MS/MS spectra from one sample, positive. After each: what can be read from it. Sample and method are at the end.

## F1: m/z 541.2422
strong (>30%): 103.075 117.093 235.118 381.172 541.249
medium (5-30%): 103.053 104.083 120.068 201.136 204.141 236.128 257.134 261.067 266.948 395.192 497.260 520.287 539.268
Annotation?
Mass differences fit CO2 to 497.260, C6H10O4 to 395.192. Small ions: 117.093 C6H13O2+, 104.083 C3H10N3O+. Eluted at 3.4 min.

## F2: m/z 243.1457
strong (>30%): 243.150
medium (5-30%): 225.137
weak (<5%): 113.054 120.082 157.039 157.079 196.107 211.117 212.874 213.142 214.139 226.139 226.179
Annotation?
Mass differences fit H2O to 225.137. Small ions: 120.082 C8H10N+. Often a marker: 120.082 (phenylalanine immonium); isomers are possible. Eluted at 4.0 min.

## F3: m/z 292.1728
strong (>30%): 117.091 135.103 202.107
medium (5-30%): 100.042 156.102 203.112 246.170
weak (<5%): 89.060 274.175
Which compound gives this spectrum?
Mass differences fit CH2O2 to 246.170. Tentative formulas, best first: C13H26NO6+ 0.71. Top candidate: [M+H]+ of C13H25NO6. If C13H26NO6+: peaks explained: 246.170 C12H24NO4+, 202.107 C9H16NO4+, 156.102 C8H14NO2+, 135.103 C6H15O3+, 117.091 C6H13O2+, 89.060 C4H9O2+. Eluted at 3.8 min.

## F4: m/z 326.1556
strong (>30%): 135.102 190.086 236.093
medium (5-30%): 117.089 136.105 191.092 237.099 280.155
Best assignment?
Mass differences fit CH2O2 to 280.155. Tentative formulas, best first: C16H24NO6+ 0.31. Eluted at 3.9 min.

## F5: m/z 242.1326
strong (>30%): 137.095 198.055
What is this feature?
Ion formula probably C10H21NNaO4+. Another ion of the same compound would help confirm this. Eluted at 3.6 min.

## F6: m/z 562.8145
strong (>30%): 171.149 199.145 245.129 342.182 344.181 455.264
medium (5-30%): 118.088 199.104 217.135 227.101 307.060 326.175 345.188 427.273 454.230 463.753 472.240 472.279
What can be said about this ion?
Small ions: 118.088 C5H12NO2+. Eluted at 3.7 min.

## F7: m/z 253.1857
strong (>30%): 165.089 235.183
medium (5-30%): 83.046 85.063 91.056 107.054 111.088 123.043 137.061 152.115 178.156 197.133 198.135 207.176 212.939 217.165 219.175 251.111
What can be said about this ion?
Mass differences fit 2 H2O to 217.165, C2H5NO2 to 178.156. Eluted at 3.8 min.

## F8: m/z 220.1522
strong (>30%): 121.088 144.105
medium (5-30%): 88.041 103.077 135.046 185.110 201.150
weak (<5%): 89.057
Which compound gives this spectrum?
Not annotated. Eluted at 3.5 min.

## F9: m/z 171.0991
strong (>30%): 97.102 [C7H13+ loss of C2H2O3] 125.097 [C8H13O+ loss of CH2O2]
medium (5-30%): 83.085 [C6H11+ loss of C3H4O3] 93.073 107.083 126.099 171.100 [precursor]
weak (<5%): 81.056 84.089 98.099 101.097 [C6H13O+ loss of C3H2O2] 103.075 [C5H11O2+ loss of C4H4O] 111.080 [C7H11O+ loss of C2H4O2] 125.061 [C7H9O2+ loss of C2H6O] 131.091 142.096 149.083 166.125
What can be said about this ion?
Ion formula C9H15O3+; adduct and structure open. This scan alone may not settle the call. (p = 0.98). Eluted at 3.3 min.

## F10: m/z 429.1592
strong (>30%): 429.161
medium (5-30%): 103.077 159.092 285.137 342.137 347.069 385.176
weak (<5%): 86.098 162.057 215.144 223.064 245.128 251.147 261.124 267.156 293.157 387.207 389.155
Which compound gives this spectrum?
Mass differences fit CO2 to 385.176. Small ions: 86.098 C5H12N+. Often a marker: 86.098 (leucine or isoleucine immonium); isomers are possible. Eluted at 3.3 min.

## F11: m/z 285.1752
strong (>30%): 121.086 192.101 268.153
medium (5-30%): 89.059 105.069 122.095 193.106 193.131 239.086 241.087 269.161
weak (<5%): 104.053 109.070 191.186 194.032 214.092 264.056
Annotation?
Mass differences fit NH3 to 268.153. Small ions: 121.086 C5H13O3+, 89.059 C4H9O2+. Eluted at 4.1 min.

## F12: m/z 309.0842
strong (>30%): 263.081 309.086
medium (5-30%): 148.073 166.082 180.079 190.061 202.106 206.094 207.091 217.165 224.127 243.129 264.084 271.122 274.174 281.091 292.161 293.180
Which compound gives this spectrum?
Ion formula probably C17H13N2O4+. Eluted at 3.8 min.

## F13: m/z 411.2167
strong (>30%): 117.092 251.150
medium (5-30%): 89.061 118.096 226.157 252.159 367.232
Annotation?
Mass differences fit CO2 to 367.232. Small ions: 89.061 C4H9O2+. Eluted at 3.4 min.

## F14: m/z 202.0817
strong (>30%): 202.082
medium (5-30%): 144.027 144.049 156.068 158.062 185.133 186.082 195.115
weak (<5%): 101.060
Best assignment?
Ion formula C10H13NNaO2+; adduct and structure open. Another ion of the same compound would help confirm this. Eluted at 3.9 min.

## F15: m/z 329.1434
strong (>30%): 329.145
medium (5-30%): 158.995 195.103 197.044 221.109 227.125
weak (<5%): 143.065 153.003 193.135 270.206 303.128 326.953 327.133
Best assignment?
Ion formula probably C16H22N2NaO4+. Another ion of the same compound would help confirm this. Eluted at 4.1 min.

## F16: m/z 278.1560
strong (>30%): 103.077 [C5H11O2+ loss of C7H13NO4] 121.085 [C5H13O3+ loss of C7H11NO3] 156.102 [C8H14NO2+ loss of C4H10O4] 202.107 [C9H16NO4+ loss of C3H8O2]
medium (5-30%): 88.039 [C3H6NO2+ loss of C9H18O4] 89.061 [C4H9O2+ loss of C8H15NO4] 101.058 104.080 114.090 [C6H12NO+ loss of C6H12O5] 122.088 158.081 [C7H12NO3+ loss of C5H12O3] 188.093 [C8H14NO4+ loss of C4H10O2] 202.069 203.112 232.159 234.148 262.167 278.157
Annotation?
Likely formula C12H23NO6 ([M+H]+, ion C12H24NO6+). Class: Carboxylic acids and derivatives. (p = 0.82). Eluted at 3.4 min.
Candidates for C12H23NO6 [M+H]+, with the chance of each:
COCCOCCOC(=O)NC(CC(C)C)C(=O)O (39%)
other (61%)

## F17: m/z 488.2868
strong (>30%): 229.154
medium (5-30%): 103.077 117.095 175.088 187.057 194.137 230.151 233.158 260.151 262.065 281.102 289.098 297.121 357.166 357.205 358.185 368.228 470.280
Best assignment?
No annotation. Eluted at 4.1 min.

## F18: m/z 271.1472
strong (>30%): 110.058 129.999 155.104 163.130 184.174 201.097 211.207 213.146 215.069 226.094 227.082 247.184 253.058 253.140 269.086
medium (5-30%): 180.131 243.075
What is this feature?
Mass differences fit H2O to 253.140, C2H7N to 226.094. Eluted at 4.1 min.

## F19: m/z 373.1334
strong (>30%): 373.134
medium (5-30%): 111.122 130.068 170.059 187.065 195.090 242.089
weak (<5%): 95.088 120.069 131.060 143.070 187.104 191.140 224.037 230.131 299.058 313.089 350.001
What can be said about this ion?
Mass differences fit C8H13NO5 to 170.059. Eluted at 3.7 min.

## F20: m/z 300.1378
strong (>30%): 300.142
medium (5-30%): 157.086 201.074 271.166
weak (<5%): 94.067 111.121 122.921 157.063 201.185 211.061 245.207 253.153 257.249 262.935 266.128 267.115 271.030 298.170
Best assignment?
Ion formula probably C12H23NNaO6+. Another ion of the same compound would help confirm this. Eluted at 3.3 min.

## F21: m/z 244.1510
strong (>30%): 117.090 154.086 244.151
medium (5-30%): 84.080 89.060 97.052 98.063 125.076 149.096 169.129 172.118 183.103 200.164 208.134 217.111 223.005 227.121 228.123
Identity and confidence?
Mass differences fit CO2 to 200.164. Tentative formulas, best first: C12H22NO4+ 0.63. If C12H22NO4+: fragments: 228.123 C11H18NO4+, 208.134 C12H18NO2+, 200.164 C11H22NO2+, 183.103 C10H15O3+, 154.086 C8H12NO2+, 149.096 C10H13O+, 117.090 C6H13O2+, 89.060 C4H9O2+, 84.080 C5H10N+. Eluted at 3.4 min.

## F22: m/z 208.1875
strong (>30%): 191.164 [C10H23O3+ loss of NH3]
medium (5-30%): 115.112 [C7H15O+ loss of C3H11NO2] 173.150 192.165
weak (<5%): 193.163
Identity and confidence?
Likely formula C10H22O3 ([M+NH4]+, ion C10H26NO3+). Class: Organooxygen compounds. This scan alone may not settle the call. (p = 0.80). Eluted at 4.0 min.
Candidates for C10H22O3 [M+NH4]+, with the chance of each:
1-(1-butoxypropan-2-yloxy)propan-2-ol, CCCCOCC(C)OCC(C)O (11%)
other (89%)

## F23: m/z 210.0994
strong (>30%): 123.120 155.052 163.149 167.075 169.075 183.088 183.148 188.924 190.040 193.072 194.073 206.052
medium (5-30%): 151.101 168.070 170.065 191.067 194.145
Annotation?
Ion formula probably C13H12N3+. This scan alone may not settle the call. Eluted at 4.2 min.

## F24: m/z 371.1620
strong (>30%): 197.080
medium (5-30%): 198.084 244.194
weak (<5%): 195.063 [C8H12NaO4+ loss of C8H16O4] 258.081 267.109 [C10H19O8+ loss of C6H9Na]
Best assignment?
[2M+Na]+ of C8H14O4, probably Dimethyl adipate, COC(=O)CCCCC(=O)OC. Another ion of the same compound would help confirm this. (p = 0.76). Eluted at 3.4 min.

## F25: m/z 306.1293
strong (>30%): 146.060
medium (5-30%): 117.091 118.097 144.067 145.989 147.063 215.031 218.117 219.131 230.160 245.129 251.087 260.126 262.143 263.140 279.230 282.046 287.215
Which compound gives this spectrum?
Mass differences fit CO2 to 262.143. Eluted at 3.8 min.

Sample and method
MS platform: maXis
Preparation in this study: Mouse samples and SA113 culture extracts (EtOAc/CHCl3 or MeOH) analysed by LC-MS on a maXis qTOF instrument.
Strain: SA113
Run type: medium control
Extract: ethyl acetate/chloroform
Dataset: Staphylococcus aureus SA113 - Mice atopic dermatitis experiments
Keywords: atopic dermatitis, Staphylococcus aureus
